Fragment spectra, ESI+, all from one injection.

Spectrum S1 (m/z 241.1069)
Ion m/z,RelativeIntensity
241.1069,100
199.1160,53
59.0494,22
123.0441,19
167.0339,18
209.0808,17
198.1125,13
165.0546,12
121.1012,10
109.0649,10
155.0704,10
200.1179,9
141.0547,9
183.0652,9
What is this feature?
Tentative composition C12H17O5+. Confidence 0.59. Retention time: 3.6 min.
Peaks: 59.0494 = C3H7O+; 109.0649 = C7H9O+; 121.1012 = C9H13+; 123.0441 = C7H7O2+; 141.0547 = C7H9O3+; 155.0704 = C8H11O3+; 165.0546 = C9H9O3+; 167.0339 = C8H7O4+; 183.0652 = C9H11O4+; 209.0808 = C11H13O4+; 241.1069 = precursor

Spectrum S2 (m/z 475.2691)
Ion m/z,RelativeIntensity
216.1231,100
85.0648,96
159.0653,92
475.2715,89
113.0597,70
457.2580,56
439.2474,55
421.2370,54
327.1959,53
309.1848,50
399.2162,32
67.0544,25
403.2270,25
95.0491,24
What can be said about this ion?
Tentative composition C27H39O7+. Confidence 0.61. Retention time: 3.6 min.
Peaks: 67.0544 = C5H7+; 85.0648 = C5H9O+; 95.0491 = C6H7O+; 113.0597 = C6H9O2+; 159.0653 = C7H11O4+; 309.1848 = C21H25O2+; 327.1959 = C21H27O3+; 399.2162 = C24H31O5+; 403.2270 = C27H31O3+; 421.2370 = C27H33O4+; 439.2474 = C27H35O5+; 457.2580 = C27H37O6+; 475.2715 = precursor

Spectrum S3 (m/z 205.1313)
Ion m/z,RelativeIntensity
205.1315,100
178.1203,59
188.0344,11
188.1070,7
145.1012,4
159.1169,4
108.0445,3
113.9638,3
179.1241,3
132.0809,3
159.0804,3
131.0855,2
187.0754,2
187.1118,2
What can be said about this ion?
Tentative composition C10H18N2NaO+. This scan alone may not settle the call. Confidence 0.81. Retention time: 3.5 min.
Peaks: 108.0445 = C6H6NO+; 131.0855 = C10H11+; 132.0809 = C9H10N+; 178.1203 = C9H17NNaO+; 205.1315 = precursor

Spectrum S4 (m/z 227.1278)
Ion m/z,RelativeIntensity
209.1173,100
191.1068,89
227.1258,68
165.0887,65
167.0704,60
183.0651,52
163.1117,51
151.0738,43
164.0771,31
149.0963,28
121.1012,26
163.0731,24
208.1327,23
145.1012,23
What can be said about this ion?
Losses from the precursor: H2O to 209.1173, 2 H2O to 191.1068, CH2O2 + H2O to 163.1117. By mass alone: 163.1117 C11H15O+, 149.0963 C10H13O+, 121.1012 C9H13+. No confident formula. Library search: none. Retention time: 3.5 min.

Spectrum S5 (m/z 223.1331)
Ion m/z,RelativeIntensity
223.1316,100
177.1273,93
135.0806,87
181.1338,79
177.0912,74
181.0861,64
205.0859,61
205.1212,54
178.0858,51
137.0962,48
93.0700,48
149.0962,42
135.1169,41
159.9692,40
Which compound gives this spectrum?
C13H19O3+; most likely C13H18O3 as [M+H]+. No structure assigned. Confidence 0.75. Retention time: 3.5 min.
Peaks: 93.0700 = C7H9+; 135.0806 = C9H11O+; 135.1169 = C10H15+; 137.0962 = C9H13O+; 149.0962 = C10H13O+; 177.0912 = C11H13O2+; 177.1273 = C12H17O+; 181.0861 = C10H13O3+; 223.1316 = precursor

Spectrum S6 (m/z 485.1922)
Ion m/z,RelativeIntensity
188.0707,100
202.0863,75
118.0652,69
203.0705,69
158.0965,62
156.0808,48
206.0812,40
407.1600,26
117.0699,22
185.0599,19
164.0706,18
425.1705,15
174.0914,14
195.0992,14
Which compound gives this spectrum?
Tentative composition C25H29N2O8+. Confidence 0.51. Retention time: 3.4 min.
Chance of each structure for C25H28N2O8 [M+H]+: 0.16 CC(=O)OC(c1ccccc1)C(NC(=O)C1(N)CCC(O)(c2ccccc2)C1OC(C)=O)C(=O)O; 0.84 something else
Peaks: 117.0699 = C9H9+; 118.0652 = C8H8N+; 156.0808 = C11H10N+; 158.0965 = C11H12N+; 164.0706 = C9H10NO2+; 174.0914 = C11H12NO+; 185.0599 = C12H9O2+; 188.0707 = C11H10NO2+; 202.0863 = C12H12NO2+; 203.0705 = C12H11O3+; 206.0812 = C11H12NO3+; 407.1600 = C23H23N2O5+; 425.1705 = C23H25N2O6+

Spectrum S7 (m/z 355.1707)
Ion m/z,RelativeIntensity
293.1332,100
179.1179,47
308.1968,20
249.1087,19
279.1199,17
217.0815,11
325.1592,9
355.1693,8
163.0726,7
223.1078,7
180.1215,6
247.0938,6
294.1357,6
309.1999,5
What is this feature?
Tentative composition C12H24N6NaO5+. Confidence 0.58. Retention time: 3.6 min.
Chance of each structure for C12H24N6O5 [M+Na]+: 0.18 COCN(COC)c1nc(NCO)nc(N(COC)COC)n1; 0.17 COCNc1nc(N(CO)COC)nc(N(COC)COC)n1; 0.65 something else
Peaks: 179.1179 = C10H15N2O+; 217.0815 = C8H13N2O5+; 293.1332 = C10H18N6NaO3+; 325.1592 = C11H22N6NaO4+; 355.1693 = precursor

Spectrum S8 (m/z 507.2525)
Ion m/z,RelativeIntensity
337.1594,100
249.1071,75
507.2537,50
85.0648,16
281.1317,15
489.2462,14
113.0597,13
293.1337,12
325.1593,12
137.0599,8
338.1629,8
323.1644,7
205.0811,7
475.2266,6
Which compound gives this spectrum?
By mass alone: 137.0599 C8H9O2+, 113.0597 C6H9O2+, 85.0648 C5H9O+. No confident formula. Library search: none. Retention time: 3.5 min.

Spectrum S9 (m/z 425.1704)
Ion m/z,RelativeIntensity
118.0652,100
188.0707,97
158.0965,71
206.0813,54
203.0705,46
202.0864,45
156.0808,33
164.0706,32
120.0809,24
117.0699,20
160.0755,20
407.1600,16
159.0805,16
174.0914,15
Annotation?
C23H25N2O6+; most likely C23H24N2O6 as [M+H]+. No structure assigned. Class: Carboxylic acids and derivatives. Confidence 0.75. Retention time: 3.5 min.
Peaks: 117.0699 = C9H9+; 118.0652 = C8H8N+; 120.0809 = C8H10N+; 156.0808 = C11H10N+; 158.0965 = C11H12N+; 159.0805 = C11H11O+; 160.0755 = C10H10NO+; 164.0706 = C9H10NO2+; 174.0914 = C11H12NO+; 188.0707 = C11H10NO2+; 202.0864 = C12H12NO2+; 203.0705 = C12H11O3+; 206.0813 = C11H12NO3+; 407.1600 = C23H23N2O5+

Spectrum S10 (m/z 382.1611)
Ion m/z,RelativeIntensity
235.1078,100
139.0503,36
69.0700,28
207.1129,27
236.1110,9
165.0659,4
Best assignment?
Tentative composition C17H24N3O7+. Confidence 0.69. Retention time: 3.5 min.
Peaks: 69.0700 = C5H9+; 139.0503 = C6H7N2O2+; 165.0659 = C8H9N2O2+; 207.1129 = C11H15N2O2+; 235.1078 = C12H15N2O3+

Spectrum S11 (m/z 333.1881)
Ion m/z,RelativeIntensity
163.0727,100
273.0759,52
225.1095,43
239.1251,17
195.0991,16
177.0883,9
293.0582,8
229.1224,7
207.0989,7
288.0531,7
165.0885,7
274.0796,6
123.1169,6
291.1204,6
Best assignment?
[M+H]+ of C12H24N6O5; a weak lead is COCNc1nc(N(CO)COC)nc(N(COC)COC)n1 or something close to it. Confidence 0.51. Retention time: 3.7 min.
Chance of each structure for C12H24N6O5 [M+H]+: 0.20 COCNc1nc(N(CO)COC)nc(N(COC)COC)n1; 0.13 COCN(COC)c1nc(NCO)nc(N(COC)COC)n1; 0.05 COCN(C)c1nc(N(CO)COC)nc(N(CO)COC)n1; 0.62 something else
Peaks: 163.0727 = C6H7N6+; 165.0885 = C6H9N6+; 177.0883 = C7H9N6+; 239.1251 = C9H15N6O2+

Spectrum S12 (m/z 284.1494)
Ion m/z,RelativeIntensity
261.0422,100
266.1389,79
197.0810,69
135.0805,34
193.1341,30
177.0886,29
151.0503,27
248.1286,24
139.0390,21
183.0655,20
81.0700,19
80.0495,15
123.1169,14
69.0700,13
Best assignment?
The ion is C14H22NO5+. Confidence 0.99. Retention time: 3.5 min.
Peaks: 69.0700 = C5H9+; 81.0700 = C6H9+; 123.1169 = C9H15+; 135.0805 = C9H11O+; 139.0390 = C7H7O3+; 183.0655 = C9H11O4+; 197.0810 = C10H13O4+; 248.1286 = C14H18NO3+; 266.1389 = C14H20NO4+

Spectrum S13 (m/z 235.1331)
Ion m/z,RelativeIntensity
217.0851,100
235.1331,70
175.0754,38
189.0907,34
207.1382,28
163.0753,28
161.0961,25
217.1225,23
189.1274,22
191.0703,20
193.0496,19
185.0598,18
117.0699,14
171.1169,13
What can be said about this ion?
The ion is C14H19O3+. Confidence 0.98. Retention time: 3.5 min.
Peaks: 117.0699 = C9H9+; 161.0961 = C11H13O+; 163.0753 = C10H11O2+; 171.1169 = C13H15+; 175.0754 = C11H11O2+; 189.0907 = C12H13O2+; 189.1274 = C13H17O+; 191.0703 = C11H11O3+; 207.1382 = C13H19O2+; 217.1225 = C14H17O2+; 235.1331 = precursor

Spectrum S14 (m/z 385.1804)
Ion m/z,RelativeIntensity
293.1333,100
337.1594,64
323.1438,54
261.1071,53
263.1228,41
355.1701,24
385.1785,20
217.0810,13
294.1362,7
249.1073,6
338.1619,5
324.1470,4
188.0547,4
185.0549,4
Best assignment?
Tentatively COCN(CO)c1nc(N(CO)COC)nc(N(COC)COC)n1 (C13H26N6O6, [M+Na]+). Class: Organonitrogen compounds. Confidence 0.53. Retention time: 3.6 min.
Chance of each structure for C13H26N6O6 [M+Na]+: 0.53 COCN(CO)c1nc(N(CO)COC)nc(N(COC)COC)n1; 0.10 COCN(COC)c1nc(N(CO)CO)nc(N(COC)COC)n1; 0.37 something else
Peaks: 261.1071 = C8H15N5O5+•; 263.1228 = C9H16N6NaO2+; 293.1333 = C10H18N6NaO3+; 323.1438 = C11H20N6NaO4+; 337.1594 = C12H22N6NaO4+; 355.1701 = C12H24N6NaO5+; 385.1785 = precursor

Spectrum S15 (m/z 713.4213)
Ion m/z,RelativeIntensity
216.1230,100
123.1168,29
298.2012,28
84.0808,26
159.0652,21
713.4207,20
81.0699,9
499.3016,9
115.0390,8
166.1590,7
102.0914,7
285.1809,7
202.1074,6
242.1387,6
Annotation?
Tentative composition C36H61N2O12+. Confidence 0.67. Retention time: 3.5 min.
Peaks: 81.0699 = C6H9+; 84.0808 = C5H10N+; 102.0914 = C5H12NO+; 115.0390 = C5H7O3+; 123.1168 = C9H15+; 159.0652 = C7H11O4+; 166.1590 = C11H20N+; 202.1074 = C9H16NO4+; 216.1230 = C10H18NO4+; 242.1387 = C12H20NO4+; 285.1809 = C14H25N2O4+; 298.2012 = C16H28NO4+; 499.3016 = C25H43N2O8+; 713.4207 = precursor

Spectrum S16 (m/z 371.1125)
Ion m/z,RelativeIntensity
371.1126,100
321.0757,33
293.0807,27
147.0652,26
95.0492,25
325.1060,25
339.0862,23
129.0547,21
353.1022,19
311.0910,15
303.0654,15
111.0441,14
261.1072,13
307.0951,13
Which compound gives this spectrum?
Losses from the precursor: H2O to 353.1022, CH4O to 339.0862, CH2O2 to 325.1060, C2H4O2 to 311.0910. By mass alone: 147.0652 C6H11O4+, 129.0547 C6H9O3+, 111.0441 C6H7O2+, 95.0492 C6H7O+. No confident formula. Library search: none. Retention time: 3.5 min.

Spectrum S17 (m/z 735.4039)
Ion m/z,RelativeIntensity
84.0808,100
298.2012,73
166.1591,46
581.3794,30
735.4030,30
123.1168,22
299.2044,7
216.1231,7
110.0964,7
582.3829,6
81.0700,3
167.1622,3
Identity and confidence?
By mass alone: 166.1591 C11H20N+, 123.1168 C9H15+, 110.0964 C7H12N+, 84.0808 C5H10N+. No confident formula. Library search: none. Retention time: 3.5 min.

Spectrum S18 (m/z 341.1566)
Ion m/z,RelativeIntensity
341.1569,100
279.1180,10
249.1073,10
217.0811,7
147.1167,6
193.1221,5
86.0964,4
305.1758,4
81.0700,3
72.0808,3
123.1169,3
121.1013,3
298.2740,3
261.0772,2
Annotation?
By mass alone: 147.1167 C11H15+, 123.1169 C9H15+, 121.1013 C9H13+, 86.0964 C5H12N+, 81.0700 C6H9+, 72.0808 C4H10N+. No confident formula. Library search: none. Retention time: 3.5 min.

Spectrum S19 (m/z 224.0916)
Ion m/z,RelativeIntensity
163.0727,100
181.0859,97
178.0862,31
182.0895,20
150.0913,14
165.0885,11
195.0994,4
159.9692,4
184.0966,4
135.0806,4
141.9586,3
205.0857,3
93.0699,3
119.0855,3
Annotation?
C11H14NO4+; most likely C11H13NO4 as [M+H]+. No structure assigned. Confidence 0.92. Retention time: 3.5 min.
Peaks: 150.0913 = C9H12NO+; 178.0862 = C10H12NO2+; 181.0859 = C10H13O3+

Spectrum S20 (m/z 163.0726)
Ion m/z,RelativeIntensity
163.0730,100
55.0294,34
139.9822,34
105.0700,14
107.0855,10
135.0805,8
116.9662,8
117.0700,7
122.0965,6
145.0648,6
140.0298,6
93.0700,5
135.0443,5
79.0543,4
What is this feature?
By mass alone: 107.0855 C8H11+, 93.0700 C7H9+, 79.0543 C6H7+, 55.0294 C2H3N2+. No confident formula. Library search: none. Retention time: 3.5 min.

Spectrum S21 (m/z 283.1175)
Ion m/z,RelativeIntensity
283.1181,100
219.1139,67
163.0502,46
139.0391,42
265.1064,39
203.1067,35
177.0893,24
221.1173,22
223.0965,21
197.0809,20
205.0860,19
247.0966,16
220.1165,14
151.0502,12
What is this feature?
Losses from the precursor: H2O to 265.1064, 2 H2O to 247.0966, C2H4O2 to 223.0965. By mass alone: 139.0391 C7H7O3+. No confident formula. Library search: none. Retention time: 3.6 min.

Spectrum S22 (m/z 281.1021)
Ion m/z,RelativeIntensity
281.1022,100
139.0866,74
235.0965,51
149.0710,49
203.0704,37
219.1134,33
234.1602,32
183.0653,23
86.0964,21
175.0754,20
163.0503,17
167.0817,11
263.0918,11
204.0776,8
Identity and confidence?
Losses from the precursor: H2O to 263.0918, CH2O2 to 235.0965. By mass alone: 139.0866 C7H11N2O+, 86.0964 C5H12N+. No confident formula. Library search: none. Retention time: 3.5 min.

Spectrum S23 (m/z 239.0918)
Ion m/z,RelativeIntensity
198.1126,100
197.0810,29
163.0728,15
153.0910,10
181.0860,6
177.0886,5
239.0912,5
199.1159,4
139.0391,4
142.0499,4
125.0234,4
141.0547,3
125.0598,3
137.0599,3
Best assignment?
C12H15O5+; most likely C12H14O5 as [M+H]+. No structure assigned. Some main peaks are unassigned, so the spectrum may be mixed. Retention time: 3.4 min.

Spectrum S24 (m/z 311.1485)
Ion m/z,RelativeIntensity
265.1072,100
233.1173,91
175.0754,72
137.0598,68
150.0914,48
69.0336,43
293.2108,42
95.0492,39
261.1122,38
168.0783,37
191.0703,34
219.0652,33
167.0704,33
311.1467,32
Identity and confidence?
Tentative composition C16H23O6+. Confidence 0.83. Retention time: 3.6 min.
Peaks: 69.0336 = C4H5O+; 95.0492 = C6H7O+; 137.0598 = C8H9O2+; 167.0704 = C9H11O3+; 168.0783 = C9H12O3+•; 175.0754 = C11H11O2+; 191.0703 = C11H11O3+; 233.1173 = C14H17O3+; 261.1122 = C15H17O4+; 265.1072 = C14H17O5+; 311.1467 = precursor

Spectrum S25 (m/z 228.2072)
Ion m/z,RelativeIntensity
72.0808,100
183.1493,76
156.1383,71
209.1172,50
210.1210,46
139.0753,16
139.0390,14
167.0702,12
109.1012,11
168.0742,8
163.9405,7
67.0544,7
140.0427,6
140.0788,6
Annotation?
The ion is C12H26N3O+. This scan alone may not settle the call. Confidence 0.94. Retention time: 3.5 min.
Peaks: 67.0544 = C5H7+; 72.0808 = C4H10N+; 109.1012 = C8H13+; 156.1383 = C9H18NO+; 183.1493 = C10H19N2O+

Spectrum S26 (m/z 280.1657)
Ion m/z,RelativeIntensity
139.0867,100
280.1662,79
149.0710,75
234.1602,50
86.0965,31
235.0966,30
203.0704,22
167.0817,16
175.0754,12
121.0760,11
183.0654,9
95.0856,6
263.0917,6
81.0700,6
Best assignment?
C14H22N3O3+; most likely C14H21N3O3 as [M+H]+. No structure assigned. Class: Carboxylic acids and derivatives. Confidence 0.83. Retention time: 3.5 min.
Peaks: 81.0700 = C6H9+; 86.0965 = C5H12N+; 95.0856 = C7H11+; 121.0760 = C7H9N2+; 139.0867 = C7H11N2O+; 149.0710 = C8H9N2O+; 167.0817 = C8H11N2O2+; 175.0754 = C11H11O2+; 234.1602 = C13H20N3O+; 280.1662 = precursor

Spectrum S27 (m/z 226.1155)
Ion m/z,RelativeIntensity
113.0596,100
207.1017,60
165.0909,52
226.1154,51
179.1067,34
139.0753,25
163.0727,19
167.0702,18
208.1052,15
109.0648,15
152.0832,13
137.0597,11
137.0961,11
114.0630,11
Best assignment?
C12H17O4+; most likely C12H16O4 as [M+H]+. No structure assigned. What was isolated is the M+1 isotope of that ion. Confidence 0.90. Retention time: 3.7 min.

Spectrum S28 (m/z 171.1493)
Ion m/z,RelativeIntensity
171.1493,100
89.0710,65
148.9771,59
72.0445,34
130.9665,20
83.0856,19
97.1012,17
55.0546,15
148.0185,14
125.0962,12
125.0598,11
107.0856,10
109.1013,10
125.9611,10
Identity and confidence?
Tentatively 3-Cyclohexyl-1,1-dimethylurea, CN(C)C(=O)NC1CCCCC1 (C9H18N2O, [M+H]+). Confidence 0.55. Retention time: 3.4 min.
Chance of each structure for C9H18N2O [M+H]+: 0.55 3-Cyclohexyl-1,1-dimethylurea, CN(C)C(=O)NC1CCCCC1; 0.45 something else
Peaks: 55.0546 = C4H7+; 72.0445 = C3H6NO+; 83.0856 = C6H11+; 89.0710 = C3H9N2O+; 97.1012 = C7H13+; 107.0856 = C8H11+; 109.1013 = C8H13+; 125.0962 = C8H13O+; 171.1493 = precursor

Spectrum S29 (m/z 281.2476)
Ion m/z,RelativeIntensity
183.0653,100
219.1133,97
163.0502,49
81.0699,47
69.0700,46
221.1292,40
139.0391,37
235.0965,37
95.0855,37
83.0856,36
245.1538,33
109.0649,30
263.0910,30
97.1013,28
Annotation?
The ion is C18H33O2+. Retention time: 3.6 min.

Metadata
Source: Alternaria
MS platform: Q Exactive
Run details: time: 3 weeks; material: fungal culture extract; method: C18 reverse phase, positive ESI, Q Exactive; extract: ethyl acetate
Title: Chemical and Genetic Fungal Diversity
